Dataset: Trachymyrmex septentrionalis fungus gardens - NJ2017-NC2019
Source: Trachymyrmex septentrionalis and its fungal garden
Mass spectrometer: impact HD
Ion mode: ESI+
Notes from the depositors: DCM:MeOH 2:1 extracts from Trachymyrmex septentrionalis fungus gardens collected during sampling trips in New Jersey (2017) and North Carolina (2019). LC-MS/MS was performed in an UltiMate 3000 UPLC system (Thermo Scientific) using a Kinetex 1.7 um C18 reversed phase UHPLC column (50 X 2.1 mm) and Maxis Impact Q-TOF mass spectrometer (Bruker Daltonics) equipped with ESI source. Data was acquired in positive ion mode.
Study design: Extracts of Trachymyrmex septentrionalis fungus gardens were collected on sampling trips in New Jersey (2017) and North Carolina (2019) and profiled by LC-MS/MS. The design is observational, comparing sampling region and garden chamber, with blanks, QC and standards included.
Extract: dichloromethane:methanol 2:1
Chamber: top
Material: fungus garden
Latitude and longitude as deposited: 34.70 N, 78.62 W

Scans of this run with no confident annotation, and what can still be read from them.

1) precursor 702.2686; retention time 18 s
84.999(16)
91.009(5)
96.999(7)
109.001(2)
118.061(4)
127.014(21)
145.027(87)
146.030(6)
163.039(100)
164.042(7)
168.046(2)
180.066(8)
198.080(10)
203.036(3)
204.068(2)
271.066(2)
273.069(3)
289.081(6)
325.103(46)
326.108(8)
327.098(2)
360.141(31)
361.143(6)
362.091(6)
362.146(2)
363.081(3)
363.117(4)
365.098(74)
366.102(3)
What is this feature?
No formula scored well. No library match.

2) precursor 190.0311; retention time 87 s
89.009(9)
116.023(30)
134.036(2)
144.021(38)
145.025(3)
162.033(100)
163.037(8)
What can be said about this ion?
Likely calcium adduct ion: CaC6H13NOCl+. Confidence 0.62.

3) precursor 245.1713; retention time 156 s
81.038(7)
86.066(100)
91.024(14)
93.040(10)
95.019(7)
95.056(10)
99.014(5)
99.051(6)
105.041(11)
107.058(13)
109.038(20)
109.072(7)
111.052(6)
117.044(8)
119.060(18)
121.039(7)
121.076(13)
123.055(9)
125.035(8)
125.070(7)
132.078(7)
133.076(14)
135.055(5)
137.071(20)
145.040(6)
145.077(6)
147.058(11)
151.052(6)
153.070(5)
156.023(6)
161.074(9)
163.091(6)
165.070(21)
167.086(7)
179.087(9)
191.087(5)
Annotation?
No formula scored well. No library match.

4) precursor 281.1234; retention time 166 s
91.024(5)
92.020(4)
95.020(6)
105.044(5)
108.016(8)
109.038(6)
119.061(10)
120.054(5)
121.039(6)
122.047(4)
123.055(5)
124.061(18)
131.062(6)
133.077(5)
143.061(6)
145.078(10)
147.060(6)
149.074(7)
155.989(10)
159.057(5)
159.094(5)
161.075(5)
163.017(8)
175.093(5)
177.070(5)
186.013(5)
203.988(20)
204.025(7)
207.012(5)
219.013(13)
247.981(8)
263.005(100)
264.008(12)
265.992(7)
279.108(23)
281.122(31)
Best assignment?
Fragments with one fitting formula: 123.055 C6H7N2O+, 105.044 C6H5N2+. No formula scored well. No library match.

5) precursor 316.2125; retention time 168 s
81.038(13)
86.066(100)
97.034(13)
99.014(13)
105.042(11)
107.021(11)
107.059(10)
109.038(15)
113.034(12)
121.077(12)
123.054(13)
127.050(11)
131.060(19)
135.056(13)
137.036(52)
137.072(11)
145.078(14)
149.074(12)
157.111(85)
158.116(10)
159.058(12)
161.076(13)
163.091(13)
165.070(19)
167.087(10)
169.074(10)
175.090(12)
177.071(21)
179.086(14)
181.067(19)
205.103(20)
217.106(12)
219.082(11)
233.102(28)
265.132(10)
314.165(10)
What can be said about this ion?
No formula scored well. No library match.

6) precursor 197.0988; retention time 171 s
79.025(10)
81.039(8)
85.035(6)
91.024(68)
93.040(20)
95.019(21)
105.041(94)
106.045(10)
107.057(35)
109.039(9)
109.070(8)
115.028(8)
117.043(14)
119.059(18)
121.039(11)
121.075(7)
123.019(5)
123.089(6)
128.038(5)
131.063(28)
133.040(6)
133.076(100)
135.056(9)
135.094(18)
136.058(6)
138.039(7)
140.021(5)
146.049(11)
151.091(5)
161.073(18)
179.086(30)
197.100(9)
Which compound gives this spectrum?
No formula scored well. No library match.

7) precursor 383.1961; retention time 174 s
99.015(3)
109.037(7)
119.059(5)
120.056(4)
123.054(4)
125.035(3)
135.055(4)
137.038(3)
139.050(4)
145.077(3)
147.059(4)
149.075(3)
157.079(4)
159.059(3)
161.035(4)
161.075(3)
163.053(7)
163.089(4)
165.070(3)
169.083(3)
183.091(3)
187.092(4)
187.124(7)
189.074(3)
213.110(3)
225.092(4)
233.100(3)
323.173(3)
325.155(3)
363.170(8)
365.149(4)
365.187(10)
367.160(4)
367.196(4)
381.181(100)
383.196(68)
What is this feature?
Tentative composition C22H27N2O4+. This scan alone may not settle the call.

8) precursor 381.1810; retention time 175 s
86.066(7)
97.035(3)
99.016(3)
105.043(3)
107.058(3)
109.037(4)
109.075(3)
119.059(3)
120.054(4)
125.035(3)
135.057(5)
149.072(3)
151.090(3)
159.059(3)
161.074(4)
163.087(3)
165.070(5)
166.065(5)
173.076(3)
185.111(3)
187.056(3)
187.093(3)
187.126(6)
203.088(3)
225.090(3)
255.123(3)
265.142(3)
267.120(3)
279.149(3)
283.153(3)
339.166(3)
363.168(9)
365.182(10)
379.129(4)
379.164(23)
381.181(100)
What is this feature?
Composition C22H25N2O4+; not identified further. This scan alone may not settle the call.

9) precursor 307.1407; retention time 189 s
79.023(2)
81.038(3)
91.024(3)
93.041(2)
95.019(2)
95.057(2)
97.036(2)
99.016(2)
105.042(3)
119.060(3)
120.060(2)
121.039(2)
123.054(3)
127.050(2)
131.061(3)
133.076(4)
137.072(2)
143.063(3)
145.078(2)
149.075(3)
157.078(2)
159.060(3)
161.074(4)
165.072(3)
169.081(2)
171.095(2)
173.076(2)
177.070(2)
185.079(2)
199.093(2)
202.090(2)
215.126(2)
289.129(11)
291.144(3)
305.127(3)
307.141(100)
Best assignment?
Neutral losses: H2O to 289.129. Fragments with one fitting formula: 127.050 C5H7N2O2+, 119.060 C7H7N2+. No formula scored well. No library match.

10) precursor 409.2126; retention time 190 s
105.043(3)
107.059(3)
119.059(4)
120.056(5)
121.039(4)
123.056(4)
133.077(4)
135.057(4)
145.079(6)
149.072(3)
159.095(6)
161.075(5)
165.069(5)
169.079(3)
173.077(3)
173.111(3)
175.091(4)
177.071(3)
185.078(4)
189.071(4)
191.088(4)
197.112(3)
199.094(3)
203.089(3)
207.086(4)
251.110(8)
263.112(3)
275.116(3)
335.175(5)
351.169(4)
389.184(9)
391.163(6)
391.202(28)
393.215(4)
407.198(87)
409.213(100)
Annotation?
Tentative composition C24H29N2O4+. This scan alone may not settle the call.

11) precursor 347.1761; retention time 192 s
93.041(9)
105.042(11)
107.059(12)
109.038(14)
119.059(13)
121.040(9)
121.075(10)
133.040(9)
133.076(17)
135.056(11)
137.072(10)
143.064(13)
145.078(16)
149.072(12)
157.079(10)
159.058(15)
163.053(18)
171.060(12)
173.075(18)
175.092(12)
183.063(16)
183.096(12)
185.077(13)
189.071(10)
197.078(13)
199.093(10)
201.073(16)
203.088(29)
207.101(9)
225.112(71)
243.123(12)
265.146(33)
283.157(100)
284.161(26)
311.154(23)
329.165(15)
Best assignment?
Tentative composition C22H23N2O2+. Another ion of the same compound would help confirm this.

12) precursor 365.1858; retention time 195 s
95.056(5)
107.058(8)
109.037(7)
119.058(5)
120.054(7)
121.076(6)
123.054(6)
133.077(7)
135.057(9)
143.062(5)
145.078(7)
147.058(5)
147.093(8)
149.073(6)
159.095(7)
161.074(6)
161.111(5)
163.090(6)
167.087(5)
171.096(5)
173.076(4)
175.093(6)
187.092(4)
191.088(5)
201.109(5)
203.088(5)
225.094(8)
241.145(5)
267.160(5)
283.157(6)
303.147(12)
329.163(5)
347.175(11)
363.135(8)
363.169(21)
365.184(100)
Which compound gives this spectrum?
Composition C22H25N2O3+; not identified further. This scan alone may not settle the call.

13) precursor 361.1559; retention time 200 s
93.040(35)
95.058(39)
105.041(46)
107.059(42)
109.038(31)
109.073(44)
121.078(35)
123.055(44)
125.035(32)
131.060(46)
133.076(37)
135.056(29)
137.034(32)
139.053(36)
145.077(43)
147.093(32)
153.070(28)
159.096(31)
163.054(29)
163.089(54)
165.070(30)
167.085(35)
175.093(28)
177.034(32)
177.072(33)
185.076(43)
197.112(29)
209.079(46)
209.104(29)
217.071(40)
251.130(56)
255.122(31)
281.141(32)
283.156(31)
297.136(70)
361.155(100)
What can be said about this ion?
Likely formula C19H21FN2O4 ([M+H]+, ion C19H22FN2O4+). This scan alone may not settle the call. Confidence 0.73.
Chance of each structure for C19H21FN2O4 [M+H]+: nadifloxacin, CC1CCc2c(N3CCC(O)CC3)c(F)cc3c(=O)c(C(=O)O)cn1c23: 0.25 | CC1C(=O)Cc2c(N3CCC(O)CC3)c(F)cc3c2N1C=CC3C(=O)O: 0.05 | other: 0.70
Assigned peaks: 121.078: C4H10FN2O+ | 123.055: C6H7N2O+ | 131.060: C8H7N2+ | 133.076: C8H9N2+ | 137.034: C6H5N2O2+ | 145.077: C6H10FN2O+ | 147.093: C6H12FN2O+ | 153.070: C12H9+ | 163.054: C13H7+ | 167.085: C13H11+ | 177.072: C11H10FO+ | 185.076: C13H10F+ | 209.104: C11H15NO3+• | 251.130: C17H17NO+• | 281.141: C18H19NO2+• | 283.156: C18H21NO2+• | 297.136: C18H19NO3+• | 361.155: C19H22FN2O4+ (precursor)

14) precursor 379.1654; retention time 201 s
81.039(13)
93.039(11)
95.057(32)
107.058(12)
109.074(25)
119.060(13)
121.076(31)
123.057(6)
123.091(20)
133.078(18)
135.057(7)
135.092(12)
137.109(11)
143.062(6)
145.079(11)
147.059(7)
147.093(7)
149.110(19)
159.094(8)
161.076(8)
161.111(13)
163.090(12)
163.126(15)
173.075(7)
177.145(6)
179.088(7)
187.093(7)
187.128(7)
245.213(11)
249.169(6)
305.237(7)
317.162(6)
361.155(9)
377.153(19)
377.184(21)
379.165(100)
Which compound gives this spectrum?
Neutral losses: H2O to 361.155. Fragments with one fitting formula: 135.092 C8H11N2+, 121.076 C7H9N2+, 119.060 C7H7N2+. No formula scored well. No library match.

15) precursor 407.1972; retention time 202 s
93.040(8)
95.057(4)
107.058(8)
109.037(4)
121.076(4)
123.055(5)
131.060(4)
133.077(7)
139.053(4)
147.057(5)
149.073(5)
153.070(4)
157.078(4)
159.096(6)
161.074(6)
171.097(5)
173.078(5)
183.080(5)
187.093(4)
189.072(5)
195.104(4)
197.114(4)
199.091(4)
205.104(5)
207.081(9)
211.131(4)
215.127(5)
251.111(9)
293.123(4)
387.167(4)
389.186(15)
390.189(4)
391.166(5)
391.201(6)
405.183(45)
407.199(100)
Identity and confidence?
Tentative composition C24H27N2O4+. Another ion of the same compound would help confirm this.

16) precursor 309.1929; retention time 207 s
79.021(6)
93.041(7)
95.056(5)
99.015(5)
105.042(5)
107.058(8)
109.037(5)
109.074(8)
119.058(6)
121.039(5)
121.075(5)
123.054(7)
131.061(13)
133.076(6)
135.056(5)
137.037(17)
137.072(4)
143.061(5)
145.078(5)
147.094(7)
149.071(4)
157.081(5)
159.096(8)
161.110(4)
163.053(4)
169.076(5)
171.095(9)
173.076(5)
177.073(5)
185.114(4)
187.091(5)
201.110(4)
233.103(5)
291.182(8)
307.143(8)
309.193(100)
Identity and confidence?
Neutral losses: H2O to 291.182. Fragments with one fitting formula: 133.076 C8H9N2+. No formula scored well. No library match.
